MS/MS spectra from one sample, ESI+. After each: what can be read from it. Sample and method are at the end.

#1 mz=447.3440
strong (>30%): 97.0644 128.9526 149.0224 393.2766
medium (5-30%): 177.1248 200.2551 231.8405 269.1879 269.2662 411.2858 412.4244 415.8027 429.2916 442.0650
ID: [M+H]+ of C28H46O4; a weak lead is Didecyl phthalate, CCCCCCCCCCOC(=O)c1ccccc1C(=O)OCCCCCCCCCC or something close to it. Observed at 5.8 min.

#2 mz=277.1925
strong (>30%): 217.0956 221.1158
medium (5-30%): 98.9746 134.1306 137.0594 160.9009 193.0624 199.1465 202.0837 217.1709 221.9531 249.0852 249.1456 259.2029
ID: Mass differences fit C6H6 to 199.1465. Small ions: 137.0594 C8H9O2+. Observed at 5.4 min.

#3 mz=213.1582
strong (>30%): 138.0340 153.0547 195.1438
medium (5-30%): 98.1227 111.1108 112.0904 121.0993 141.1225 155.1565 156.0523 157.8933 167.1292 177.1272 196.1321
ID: Best ion formula, uncertain: C11H21N2O2+. Much of the strong signal is not assigned to this ion. Observed at 6.0 min.

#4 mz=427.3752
strong (>30%): 101.0592 [C5H9O2+] 111.0434 [C6H7O2+] 129.0538 [C6H9O3+]
medium (5-30%): 106.8859 128.9524 147.0642 [C6H11O4+] 271.1453
weak (<5%): 162.8983 192.9624 260.1548 360.2706
ID: Likely formula C26H50O4 ([M+H]+, ion C26H51O4+). Likely class: Fatty Acyls. Estimated probability 0.99. Observed at 6.2 min.
Structure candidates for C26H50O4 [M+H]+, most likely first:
- bis(8-methylnonyl) hexanedioate, CC(C)CCCCCCCOC(=O)CCCCC(=O)OCCCCCCCC(C)C 0.21
- didecyl hexanedioate, CCCCCCCCCCOC(=O)CCCCC(=O)OCCCCCCCCCC 0.08
- bis(5-methyl-2-propan-2-ylhexyl) hexanedioate, CC(C)CCC(COC(=O)CCCCC(=O)OCC(CCC(C)C)C(C)C)C(C)C 0.03
- something else 0.68

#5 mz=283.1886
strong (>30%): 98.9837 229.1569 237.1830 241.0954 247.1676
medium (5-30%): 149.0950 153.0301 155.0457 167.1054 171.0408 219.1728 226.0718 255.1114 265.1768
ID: Best ion formula, uncertain: C16H27O4+. Observed at 6.5 min.

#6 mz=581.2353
strong (>30%): 241.0953 [C14H13N2O2+] 253.0953 [C15H13N2O2+] 283.1061 [C16H15N2O3+]
medium (5-30%): 226.0709 255.1124 [C15H15N2O2+] 295.1052 [C17H15N2O3+] 297.1208 [C17H17N2O3+] 299.1371 [C17H19N2O3+] 430.1729 [C25H24N3O4+] 463.2117 581.2359 [C33H33N4O6+ precursor]
weak (<5%): 185.0612 402.1776 [C24H24N3O3+] 563.2113
ID: Best ion formula, uncertain: C33H33N4O6+. Estimated probability 0.56. Observed at 6.3 min.

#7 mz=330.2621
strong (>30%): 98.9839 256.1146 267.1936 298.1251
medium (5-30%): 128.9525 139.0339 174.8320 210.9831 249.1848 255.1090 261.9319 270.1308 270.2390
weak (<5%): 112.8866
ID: Best ion formula, uncertain: C18H36NO4+. A better scan would help confirm this. Much of the strong signal is not assigned to this ion. Observed at 6.2 min.

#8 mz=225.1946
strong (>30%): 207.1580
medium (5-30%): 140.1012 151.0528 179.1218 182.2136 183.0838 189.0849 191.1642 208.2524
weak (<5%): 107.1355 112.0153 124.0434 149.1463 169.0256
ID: Composition C13H25N2O+; not identified further. A better scan would help confirm this. Much of the strong signal is not assigned to this ion. Observed at 5.6 min.

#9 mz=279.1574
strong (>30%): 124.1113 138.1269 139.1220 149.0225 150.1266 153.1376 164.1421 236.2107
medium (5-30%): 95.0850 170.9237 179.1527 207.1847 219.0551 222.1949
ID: Best ion formula, uncertain: C16H23O4+. Observed at 5.8 min.

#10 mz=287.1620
strong (>30%): 159.0795 [C11H11O+] 177.0665 287.1624 [C18H23O3+ precursor]
medium (5-30%): 241.1570 [C17H21O+ (loss of CH2O2)] 269.1517 [C18H21O2+ (loss of H2O)]
weak (<5%): 124.9988 128.9527 160.9754 171.0793 185.0947 202.9202 224.9635 230.1636 244.1799
ID: Likely formula C18H22O3 ([M+H]+, ion C18H23O3+). Estimated probability 0.87. Observed at 6.4 min.
Structure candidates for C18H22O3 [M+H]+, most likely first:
- Cc1ccc2c(c1)C(=O)CC1C(C)(C(=O)O)CCCC21C 0.15
- Cc1ccc2c(c1)C1(C)CCCC(C)(C(=O)O)C1CC2=O (in silico) 0.04
- something else 0.81

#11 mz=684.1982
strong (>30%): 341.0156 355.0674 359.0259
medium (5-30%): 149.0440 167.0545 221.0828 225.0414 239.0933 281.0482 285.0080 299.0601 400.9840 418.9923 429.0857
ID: Likely siloxane background ion. Estimated probability 0.95. Observed at 5.9 min.

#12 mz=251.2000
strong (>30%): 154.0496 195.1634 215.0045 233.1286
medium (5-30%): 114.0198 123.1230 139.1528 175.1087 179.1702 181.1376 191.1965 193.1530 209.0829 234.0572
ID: Best ion formula, uncertain: C16H27O2+. A better scan would help confirm this. Much of the strong signal is not assigned to this ion. Observed at 6.0 min.

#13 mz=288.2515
strong (>30%): 106.0857 [C4H12NO2+] 227.1989 [C14H27O2+ (loss of C2H7NO)] 288.2518 [C16H34NO3+ precursor]
medium (5-30%): 160.0828
weak (<5%): 159.0794 178.0698 270.1554 270.2404
ID: [M+H]+ of C16H33NO3; probably Lauryl diethanolamide, CCCCCCCCCCCC(=O)N(CCO)CCO or a near isomer. Likely class: Fatty Acyls. Estimated probability 0.82. Observed at 6.3 min.
Structure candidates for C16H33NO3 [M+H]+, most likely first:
- Lauryl diethanolamide, CCCCCCCCCCCC(=O)N(CCO)CCO 0.43
- something else 0.57

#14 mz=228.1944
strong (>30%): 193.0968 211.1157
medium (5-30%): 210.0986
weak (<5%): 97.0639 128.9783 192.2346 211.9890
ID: Composition C13H26NO2+; not identified further. A better scan would help confirm this. Much of the strong signal is not assigned to this ion. Observed at 5.9 min.

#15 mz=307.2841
strong (>30%): 138.1268 [C9H16N+] 153.1376 [C9H17N2+] 178.1578 [C12H20N+] 250.2262 [C15H28N3+ (loss of C3H7N)] 307.2832 [C18H35N4+ precursor]
medium (5-30%): 98.0960 [C6H12N+] 128.9525 179.1537 [C11H19N2+] 193.1684 [C12H21N2+] 195.1849 [C12H23N2+] 210.1949 [C12H24N3+ (loss of C6H11N)] 235.2153 [C15H27N2+ (loss of C3H8N2)] 290.2587 [C18H32N3+ (loss of NH3)]
weak (<5%): 144.9264
ID: [M+H]+ of C18H34N4; a weak lead is CCC1CC(=NN=C2CC(C)(C)NC(C)(C)C2)CC(C)(C)N1 or something close to it. Estimated probability 0.51. Observed at 5.6 min.
Structure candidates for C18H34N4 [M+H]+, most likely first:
- CC1(C)CC(=NN=C2CC(C)(C)NC(C)(C)C2)CC(C)(C)N1 0.22
- CCC1CC(=NN=C2CC(C)(C)NC(C)(C)C2)CC(C)(C)N1 0.09
- something else 0.69

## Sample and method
Species: Mus musculus
Sample: material: lung; method: LC-MS/MS lipidomics, HSS T3 column, Velos Orbitrap, positive mode; strain: C57BL/6J
Dataset: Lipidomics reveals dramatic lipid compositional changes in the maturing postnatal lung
